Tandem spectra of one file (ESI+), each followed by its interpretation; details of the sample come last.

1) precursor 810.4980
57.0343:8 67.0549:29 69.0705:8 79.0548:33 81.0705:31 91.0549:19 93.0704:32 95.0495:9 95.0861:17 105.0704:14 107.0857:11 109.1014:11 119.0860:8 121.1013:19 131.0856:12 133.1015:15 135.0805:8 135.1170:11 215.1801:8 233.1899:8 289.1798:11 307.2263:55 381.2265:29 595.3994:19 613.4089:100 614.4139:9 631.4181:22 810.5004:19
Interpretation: Small ions: 135.1170 C10H15+, 135.0805 C9H11O+, 133.1015 C10H13+, 131.0856 C10H11+, 121.1013 C9H13+, 119.0860 C9H11+, 109.1014 C8H13+, 107.0857 C8H11+, 105.0704 C8H9+, 95.0861 C7H11+, 95.0495 C6H7O+, 93.0704 C7H9+, 81.0705 C6H9+, 79.0548 C6H7+, 69.0705 C5H9+. RT 708 s.

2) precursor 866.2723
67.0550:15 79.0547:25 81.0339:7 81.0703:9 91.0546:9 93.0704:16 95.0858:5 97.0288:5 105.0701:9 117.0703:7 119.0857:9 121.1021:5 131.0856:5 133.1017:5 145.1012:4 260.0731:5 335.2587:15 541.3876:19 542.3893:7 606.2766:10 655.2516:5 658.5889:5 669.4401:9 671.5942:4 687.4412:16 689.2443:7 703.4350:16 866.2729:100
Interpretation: Small ions: 145.1012 C11H13+, 133.1017 C10H13+, 131.0856 C10H11+, 119.0857 C9H11+, 117.0703 C9H9+, 105.0701 C8H9+, 97.0288 C5H5O2+, 95.0858 C7H11+, 93.0704 C7H9+, 91.0546 C7H7+, 81.0703 C6H9+, 81.0339 C5H5O+, 79.0547 C6H7+. Often a marker: 91.0546 (benzyl or tropylium); isomers are possible. RT 710 s.

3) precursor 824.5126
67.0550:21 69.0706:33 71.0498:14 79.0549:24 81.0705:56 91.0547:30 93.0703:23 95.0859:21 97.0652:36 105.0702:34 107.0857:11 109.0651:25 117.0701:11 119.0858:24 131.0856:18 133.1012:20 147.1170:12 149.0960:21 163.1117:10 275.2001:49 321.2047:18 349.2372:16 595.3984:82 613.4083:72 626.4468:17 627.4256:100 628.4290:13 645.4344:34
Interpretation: Small ions: 163.1117 C11H15O+, 149.0960 C10H13O+, 147.1170 C11H15+, 133.1012 C10H13+, 131.0856 C10H11+, 119.0858 C9H11+, 117.0701 C9H9+, 109.0651 C7H9O+, 107.0857 C8H11+, 105.0702 C8H9+, 97.0652 C6H9O+, 95.0859 C7H11+, 93.0703 C7H9+, 91.0547 C7H7+, 81.0705 C6H9+, 71.0498 C4H7O+. Often a marker: 91.0547 (benzyl or tropylium); isomers are possible. RT 710 s.

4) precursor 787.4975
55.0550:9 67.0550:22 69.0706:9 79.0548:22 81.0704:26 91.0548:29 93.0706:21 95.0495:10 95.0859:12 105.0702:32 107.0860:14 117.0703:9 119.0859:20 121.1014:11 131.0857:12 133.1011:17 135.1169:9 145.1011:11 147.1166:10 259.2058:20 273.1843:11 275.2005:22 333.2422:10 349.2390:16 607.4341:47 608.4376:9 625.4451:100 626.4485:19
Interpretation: Losses from the precursor: C6H10O5 to 625.4451. Small ions: 147.1166 C11H15+, 145.1011 C11H13+, 135.1169 C10H15+, 133.1011 C10H13+, 131.0857 C10H11+, 121.1014 C9H13+, 119.0859 C9H11+, 117.0703 C9H9+, 107.0860 C8H11+, 105.0702 C8H9+, 95.0859 C7H11+, 95.0495 C6H7O+, 91.0548 C7H7+, 81.0704 C6H9+, 79.0548 C6H7+. Often a marker: 91.0548 (benzyl or tropylium); isomers are possible. RT 710 s.

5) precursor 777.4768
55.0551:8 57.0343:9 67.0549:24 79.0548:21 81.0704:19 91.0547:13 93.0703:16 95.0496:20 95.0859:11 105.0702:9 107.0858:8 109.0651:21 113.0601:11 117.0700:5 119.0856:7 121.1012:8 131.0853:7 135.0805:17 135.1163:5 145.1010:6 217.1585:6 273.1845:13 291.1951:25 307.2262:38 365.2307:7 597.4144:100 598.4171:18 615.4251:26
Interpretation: Ion formula probably C43H69O12+. RT 714 s.
Assigned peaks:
- 55.0551 C4H7+
- 57.0343 C3H5O+
- 67.0549 C5H7+
- 79.0548 C6H7+
- 81.0704 C6H9+
- 91.0547 C7H7+
- 93.0703 C7H9+
- 95.0496 C6H7O+
- 95.0859 C7H11+
- 105.0702 C8H9+
- 107.0858 C8H11+
- 109.0651 C7H9O+
- 113.0601 C6H9O2+
- 117.0700 C9H9+
- 119.0856 C9H11+
- 121.1012 C9H13+
- 131.0853 C10H11+
- 135.0805 C9H11O+
- 135.1163 C10H15+
- 145.1010 C11H13+
- 217.1585 C15H21O+
- 273.1845 C18H25O2+
- 291.1951 C18H27O3+
- 307.2262 C19H31O3+
- 597.4144 C37H57O6+
- 615.4251 C37H59O7+

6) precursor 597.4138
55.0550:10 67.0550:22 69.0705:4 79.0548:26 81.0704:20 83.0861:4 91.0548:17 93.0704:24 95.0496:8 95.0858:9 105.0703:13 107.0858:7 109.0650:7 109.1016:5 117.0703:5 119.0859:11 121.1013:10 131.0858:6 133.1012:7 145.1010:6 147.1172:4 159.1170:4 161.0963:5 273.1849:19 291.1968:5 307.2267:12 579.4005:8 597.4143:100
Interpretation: Ion formula probably C37H57O6+. RT 716 s.
Assigned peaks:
- 55.0550 C4H7+
- 67.0550 C5H7+
- 69.0705 C5H9+
- 79.0548 C6H7+
- 81.0704 C6H9+
- 83.0861 C6H11+
- 91.0548 C7H7+
- 93.0704 C7H9+
- 95.0496 C6H7O+
- 95.0858 C7H11+
- 105.0703 C8H9+
- 107.0858 C8H11+
- 109.0650 C7H9O+
- 109.1016 C8H13+
- 117.0703 C9H9+
- 119.0859 C9H11+
- 121.1013 C9H13+
- 131.0858 C10H11+
- 133.1012 C10H13+
- 145.1010 C11H13+
- 147.1172 C11H15+
- 159.1170 C12H15+
- 161.0963 C11H13O+
- 273.1849 C18H25O2+
- 291.1968 C18H27O3+
- 307.2267 C19H31O3+
- 597.4143 precursor

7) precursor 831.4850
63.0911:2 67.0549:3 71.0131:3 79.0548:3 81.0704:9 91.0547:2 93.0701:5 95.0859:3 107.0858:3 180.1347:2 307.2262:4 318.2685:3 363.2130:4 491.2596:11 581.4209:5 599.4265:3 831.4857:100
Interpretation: Small ions: 107.0858 C8H11+, 95.0859 C7H11+, 93.0701 C7H9+, 91.0547 C7H7+, 81.0704 C6H9+, 79.0548 C6H7+, 71.0131 C3H3O2+. Often a marker: 91.0547 (benzyl or tropylium); isomers are possible. RT 718 s.

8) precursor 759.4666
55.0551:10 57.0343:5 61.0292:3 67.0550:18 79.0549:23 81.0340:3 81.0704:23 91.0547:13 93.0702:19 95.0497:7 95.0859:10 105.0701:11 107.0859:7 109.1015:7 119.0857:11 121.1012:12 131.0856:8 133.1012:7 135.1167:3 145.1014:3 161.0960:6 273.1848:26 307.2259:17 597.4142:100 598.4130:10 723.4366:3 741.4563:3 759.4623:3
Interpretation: Ion formula probably C43H67O11+. This ion alone may not settle the call. RT 718 s.
Assigned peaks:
- 55.0551 C4H7+
- 57.0343 C3H5O+
- 67.0550 C5H7+
- 79.0549 C6H7+
- 81.0704 C6H9+
- 91.0547 C7H7+
- 93.0702 C7H9+
- 95.0497 C6H7O+
- 95.0859 C7H11+
- 105.0701 C8H9+
- 107.0859 C8H11+
- 109.1015 C8H13+
- 119.0857 C9H11+
- 121.1012 C9H13+
- 131.0856 C10H11+
- 133.1012 C10H13+
- 161.0960 C11H13O+
- 273.1848 C18H25O2+
- 597.4142 C37H57O6+
- 759.4623 precursor

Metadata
Study design: Arabidopsis Col-0 plants were locally inoculated with avirulent or virulent Pseudomonas syringae, or MgCl2 as control, to induce systemic acquired resistance. Metabolomics of local infected leaves and uninfected distal leaves was compared.
Run type: pooled QC
Title: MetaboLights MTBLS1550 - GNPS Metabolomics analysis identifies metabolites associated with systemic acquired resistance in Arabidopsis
Keywords: GNPS Metabolomics MetaboLights
